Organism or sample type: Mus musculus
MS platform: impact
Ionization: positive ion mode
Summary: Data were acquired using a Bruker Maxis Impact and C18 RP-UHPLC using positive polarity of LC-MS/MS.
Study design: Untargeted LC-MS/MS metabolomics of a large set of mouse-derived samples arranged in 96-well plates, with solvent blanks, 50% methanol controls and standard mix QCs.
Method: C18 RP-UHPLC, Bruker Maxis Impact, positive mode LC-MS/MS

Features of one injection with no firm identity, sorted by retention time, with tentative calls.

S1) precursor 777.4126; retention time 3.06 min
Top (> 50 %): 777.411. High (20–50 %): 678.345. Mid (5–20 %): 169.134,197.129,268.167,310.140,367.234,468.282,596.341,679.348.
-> Small ions: 169.134 C9H17N2O+. Formula: undetermined. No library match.

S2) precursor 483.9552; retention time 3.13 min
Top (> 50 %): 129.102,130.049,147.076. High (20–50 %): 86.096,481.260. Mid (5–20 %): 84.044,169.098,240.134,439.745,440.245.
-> Small ions: 147.076 C5H11N2O3+, 130.049 C5H8NO3+, 86.096 C5H12N+, 84.044 C4H6NO+. Often a marker: 86.096 (leucine or isoleucine immonium), 84.044 (glutamate or glutamine fragment); isomers are possible. Formula: undetermined. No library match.

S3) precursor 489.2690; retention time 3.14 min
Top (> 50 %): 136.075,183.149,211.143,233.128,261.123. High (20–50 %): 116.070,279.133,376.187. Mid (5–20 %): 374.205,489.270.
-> [M+H]+ of C25H36N4O6; a weak lead is CC(C)CC(N)C(=O)N1CCCC1C(=O)NC(Cc1ccc(O)cc1)C(=O)N1CCCC1C(=O)O or something close to it. Likely class: Polypeptides. Confidence 0.53.
Structure candidates for C25H36N4O6 [M+H]+, most likely first: CC(C)CC(N)C(=O)N1CCCC1C(=O)NC(Cc1ccc(O)cc1)C(=O)N1CCCC1C(=O)O, p=34%; CCC(C)C(N)C(=O)N1CCCC1C(=O)NC(Cc1ccc(O)cc1)C(=O)N1CCCC1C(=O)O (in silico), p=6%; other, p=60%
Annotated peaks: m/z 116.070 C5H10NO2+; m/z 136.075 C8H10NO+; m/z 183.149 C10H19N2O+; m/z 211.143 C11H19N2O2+; m/z 233.128 C13H17N2O2+; m/z 261.123 C14H17N2O3+; m/z 279.133 C14H19N2O4+; m/z 374.205 C20H28N3O4+; m/z 376.187 C19H26N3O5+; m/z 489.270 C25H37N4O6+ (precursor)

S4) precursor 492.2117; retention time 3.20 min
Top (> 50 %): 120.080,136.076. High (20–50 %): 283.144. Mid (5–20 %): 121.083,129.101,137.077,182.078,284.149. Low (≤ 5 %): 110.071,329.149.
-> [M+H]+ of C27H29N3O6; a weak lead is Phe-Tyr-Tyr, NC(Cc1ccccc1)C(=O)NC(Cc1ccc(O)cc1)C(=O)NC(Cc1ccc(O)cc1)C(=O)O or something close to it. Likely class: Polypeptides. Confidence 0.52.
Structure candidates for C27H29N3O6 [M+H]+, most likely first: Tyr-Phe-Tyr, NC(Cc1ccc(O)cc1)C(=O)NC(Cc1ccccc1)C(=O)NC(Cc1ccc(O)cc1)C(=O)O, p=26%; Phe-Tyr-Tyr, NC(Cc1ccccc1)C(=O)NC(Cc1ccc(O)cc1)C(=O)NC(Cc1ccc(O)cc1)C(=O)O, p=19%; other, p=55%
Annotated peaks: m/z 110.071 C5H8N3+; m/z 120.080 C8H10N+; m/z 136.076 C8H10NO+; m/z 283.144 C17H19N2O2+; m/z 329.149 C18H21N2O4+

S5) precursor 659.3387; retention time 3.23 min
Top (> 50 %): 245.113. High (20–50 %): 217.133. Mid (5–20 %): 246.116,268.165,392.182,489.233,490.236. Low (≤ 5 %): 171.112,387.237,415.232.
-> Likely CC(NC(=O)C(N)C(C)C)C(=O)N1CCCC1C(=O)NC(Cc1ccccc1)C(=O)N1CCCC1C(=O)NC(CCC(=O)O)C(=O)O or a close isomer (C32H46N6O9, [M+H]+). Likely class: Carboxylic acids and derivatives. Confidence 0.80.
Structure candidates for C32H46N6O9 [M+H]+, most likely first: CC(NC(=O)C(N)C(C)C)C(=O)N1CCCC1C(=O)NC(Cc1ccccc1)C(=O)N1CCCC1C(=O)NC(CCC(=O)O)C(=O)O, p=80%; other, p=20%
Annotated peaks: m/z 217.133 C13H17N2O+; m/z 268.165 C13H22N3O3+; m/z 392.182 C19H26N3O6+; m/z 489.233 C24H33N4O7+

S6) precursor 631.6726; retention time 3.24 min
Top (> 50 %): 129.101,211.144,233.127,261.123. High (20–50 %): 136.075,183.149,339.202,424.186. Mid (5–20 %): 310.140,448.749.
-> Formula: undetermined. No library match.

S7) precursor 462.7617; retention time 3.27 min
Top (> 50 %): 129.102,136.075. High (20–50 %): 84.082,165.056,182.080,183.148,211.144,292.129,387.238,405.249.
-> Small ions: 84.082 C5H10N+. Often a marker: 84.082 (lysine or pipecolate immonium); isomers are possible. Formula: undetermined. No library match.

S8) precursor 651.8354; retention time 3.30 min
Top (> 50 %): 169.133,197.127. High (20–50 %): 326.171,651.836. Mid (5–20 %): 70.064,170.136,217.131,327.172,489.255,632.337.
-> Small ions: 70.064 C4H8N+. Formula: undetermined. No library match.

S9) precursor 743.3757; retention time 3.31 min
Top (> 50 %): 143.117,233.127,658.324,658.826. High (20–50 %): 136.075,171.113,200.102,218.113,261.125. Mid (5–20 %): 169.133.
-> Formula: undetermined. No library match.

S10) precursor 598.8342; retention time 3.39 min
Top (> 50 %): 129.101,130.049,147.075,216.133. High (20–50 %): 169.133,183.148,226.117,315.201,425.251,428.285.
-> Small ions: 147.075 C5H11N2O3+. Formula: undetermined. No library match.

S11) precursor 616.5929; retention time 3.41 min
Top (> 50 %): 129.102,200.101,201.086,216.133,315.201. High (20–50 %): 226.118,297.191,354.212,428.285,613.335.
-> Formula: undetermined. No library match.

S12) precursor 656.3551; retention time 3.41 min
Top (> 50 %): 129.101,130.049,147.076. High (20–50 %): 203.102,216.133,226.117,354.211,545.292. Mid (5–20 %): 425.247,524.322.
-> Small ions: 147.076 C5H11N2O3+, 130.049 C5H8NO3+. Formula: undetermined. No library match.

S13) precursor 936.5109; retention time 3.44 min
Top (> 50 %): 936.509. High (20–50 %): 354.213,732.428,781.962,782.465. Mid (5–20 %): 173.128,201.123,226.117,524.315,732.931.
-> Formula: undetermined. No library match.

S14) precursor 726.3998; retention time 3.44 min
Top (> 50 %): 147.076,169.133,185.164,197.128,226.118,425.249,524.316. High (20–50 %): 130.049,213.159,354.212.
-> Small ions: 147.076 C5H11N2O3+, 130.049 C5H8NO3+. Formula: undetermined. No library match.

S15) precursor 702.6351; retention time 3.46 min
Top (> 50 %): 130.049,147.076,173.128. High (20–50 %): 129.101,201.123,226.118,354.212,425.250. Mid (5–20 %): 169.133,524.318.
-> Small ions: 147.076 C5H11N2O3+, 130.049 C5H8NO3+. Formula: undetermined. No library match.

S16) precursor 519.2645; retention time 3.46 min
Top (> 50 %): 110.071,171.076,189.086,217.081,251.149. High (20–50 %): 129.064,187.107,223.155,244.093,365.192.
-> Small ions: 171.076 C7H11N2O3+, 110.071 C5H8N3+. Often a marker: 110.071 (histidine immonium); isomers are possible. Formula: undetermined. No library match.

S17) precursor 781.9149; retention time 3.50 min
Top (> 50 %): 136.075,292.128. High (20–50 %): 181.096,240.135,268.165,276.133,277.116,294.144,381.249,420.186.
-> Formula: undetermined. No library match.

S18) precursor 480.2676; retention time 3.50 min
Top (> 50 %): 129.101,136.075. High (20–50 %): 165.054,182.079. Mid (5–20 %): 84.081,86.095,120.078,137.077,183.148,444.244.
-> Losses from the precursor: 2 H2O to 444.244. Small ions: 84.081 C5H10N+. Formula: undetermined. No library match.

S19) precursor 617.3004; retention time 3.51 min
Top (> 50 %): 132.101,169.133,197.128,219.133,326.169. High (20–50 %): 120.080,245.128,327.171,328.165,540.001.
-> Small ions: 120.080 C8H10N+. Often a marker: 120.080 (phenylalanine immonium); isomers are possible. Formula: undetermined. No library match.

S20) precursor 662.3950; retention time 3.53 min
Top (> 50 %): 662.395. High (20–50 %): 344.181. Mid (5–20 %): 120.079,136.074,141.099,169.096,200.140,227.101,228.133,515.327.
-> Formula: undetermined. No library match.

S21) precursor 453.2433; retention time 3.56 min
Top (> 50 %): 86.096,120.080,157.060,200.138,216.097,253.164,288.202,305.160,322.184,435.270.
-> Small ions: 157.060 C6H9N2O3+, 120.080 C8H10N+, 86.096 C5H12N+. Often a marker: 120.080 (phenylalanine immonium), 86.096 (leucine or isoleucine immonium); isomers are possible. Formula: undetermined. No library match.

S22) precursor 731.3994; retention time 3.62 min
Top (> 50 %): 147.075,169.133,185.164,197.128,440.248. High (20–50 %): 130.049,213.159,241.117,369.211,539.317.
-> Small ions: 147.075 C5H11N2O3+. Formula: undetermined. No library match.

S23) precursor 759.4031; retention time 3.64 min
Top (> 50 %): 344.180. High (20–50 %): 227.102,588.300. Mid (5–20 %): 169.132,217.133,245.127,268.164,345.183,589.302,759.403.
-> Tentative composition C36H55N8O10+. This ion alone may not settle the call. Confidence 0.59.
Annotated peaks: m/z 169.132 C9H17N2O+; m/z 217.133 C13H17N2O+; m/z 227.102 C10H15N2O4+; m/z 245.127 C14H17N2O2+; m/z 268.164 C13H22N3O3+; m/z 759.403 C36H55N8O10+ (precursor)

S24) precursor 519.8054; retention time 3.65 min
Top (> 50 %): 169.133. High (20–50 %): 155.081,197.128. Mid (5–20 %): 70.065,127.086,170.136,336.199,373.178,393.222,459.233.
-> Small ions: 70.065 C4H8N+. Often a marker: 70.065 (proline immonium); isomers are possible. Formula: undetermined. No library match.

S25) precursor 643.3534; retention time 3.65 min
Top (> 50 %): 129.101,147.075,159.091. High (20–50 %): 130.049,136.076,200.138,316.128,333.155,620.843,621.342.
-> Small ions: 159.091 C10H11N2+, 147.075 C5H11N2O3+, 136.076 C8H10NO+. Often a marker: 159.091 (tryptophan immonium), 136.076 (tyrosine immonium); isomers are possible. Formula: undetermined. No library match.

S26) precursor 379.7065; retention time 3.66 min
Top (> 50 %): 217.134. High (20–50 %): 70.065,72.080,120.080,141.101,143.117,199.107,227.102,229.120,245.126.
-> Small ions: 120.080 C8H10N+, 72.080 C4H10N+, 70.065 C4H8N+. Often a marker: 120.080 (phenylalanine immonium), 70.065 (proline immonium); isomers are possible. Formula: undetermined. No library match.

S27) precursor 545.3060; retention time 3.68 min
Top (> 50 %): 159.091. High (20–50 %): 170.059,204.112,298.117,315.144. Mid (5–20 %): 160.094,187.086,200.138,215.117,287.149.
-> Likely formula C27H40N6O6 ([M+H]+, ion C27H41N6O6+). A better scan would help confirm this. Confidence 0.75.
Structure candidates for C27H40N6O6 [M+H]+, most likely first: CC(C)CC(NC(=O)C(NC(=O)C(CCC(N)=O)NC(=O)C(N)Cc1c[nH]c2ccccc12)C(C)C)C(=O)O (in silico), p=9%; CCC(C)C(NC(=O)C(NC(=O)C(CCC(N)=O)NC(=O)C(N)Cc1c[nH]c2ccccc12)C(C)C)C(=O)O (in silico), p=5%; other, p=86%
Annotated peaks: m/z 159.091 C10H11N2+; m/z 170.059 C11H8NO+; m/z 187.086 C11H11N2O+; m/z 200.138 C9H18N3O2+; m/z 204.112 C11H14N3O+; m/z 215.117 C13H15N2O+; m/z 298.117 C16H16N3O3+; m/z 315.144 C16H19N4O3+

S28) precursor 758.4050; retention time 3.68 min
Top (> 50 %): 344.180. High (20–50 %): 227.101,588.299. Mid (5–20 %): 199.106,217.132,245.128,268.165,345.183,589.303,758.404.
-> Likely formula C37H55N7O10 ([M+H]+, ion C37H56N7O10+). Confidence 0.88.
Structure candidates for C37H55N7O10 [M+H]+, most likely first: CC(NC(=O)C(N)C(C)C)C(=O)N1CCCC1C(=O)NC(Cc1ccccc1)C(=O)N1CCCC1C(=O)NC(CCC(=O)O)C(=O)NC(C(=O)O)C(C)C (in silico), p=22%; other, p=78%
Annotated peaks: m/z 217.132 C13H17N2O+; m/z 227.101 C10H15N2O4+; m/z 245.128 C14H17N2O2+; m/z 268.165 C13H22N3O3+; m/z 758.404 C37H56N7O10+ (precursor)

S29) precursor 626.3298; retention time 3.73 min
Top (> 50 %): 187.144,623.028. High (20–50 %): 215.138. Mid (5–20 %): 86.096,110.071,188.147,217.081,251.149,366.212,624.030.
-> Small ions: 110.071 C5H8N3+, 86.096 C5H12N+. Formula: undetermined. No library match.

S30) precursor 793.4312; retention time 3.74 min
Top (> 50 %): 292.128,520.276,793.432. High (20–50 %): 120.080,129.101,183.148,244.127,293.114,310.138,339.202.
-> Small ions: 120.080 C8H10N+. Often a marker: 120.080 (phenylalanine immonium); isomers are possible. Formula: undetermined. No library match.

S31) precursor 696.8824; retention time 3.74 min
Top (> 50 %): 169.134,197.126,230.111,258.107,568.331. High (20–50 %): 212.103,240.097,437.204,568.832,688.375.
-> Small ions: 169.134 C9H17N2O+. Formula: undetermined. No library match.

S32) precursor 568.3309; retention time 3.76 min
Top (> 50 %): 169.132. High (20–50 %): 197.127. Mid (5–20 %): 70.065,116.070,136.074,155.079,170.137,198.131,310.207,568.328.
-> Small ions: 116.070 C5H10NO2+, 70.065 C4H8N+. Formula: undetermined. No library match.

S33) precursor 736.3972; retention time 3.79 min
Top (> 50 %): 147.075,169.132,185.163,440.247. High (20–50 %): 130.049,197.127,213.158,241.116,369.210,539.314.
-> Small ions: 130.049 C5H8NO3+. Formula: undetermined. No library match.

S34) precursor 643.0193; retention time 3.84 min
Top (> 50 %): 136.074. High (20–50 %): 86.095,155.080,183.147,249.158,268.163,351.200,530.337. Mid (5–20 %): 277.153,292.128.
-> Small ions: 86.095 C5H12N+. Often a marker: 86.095 (leucine or isoleucine immonium); isomers are possible. Formula: undetermined. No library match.
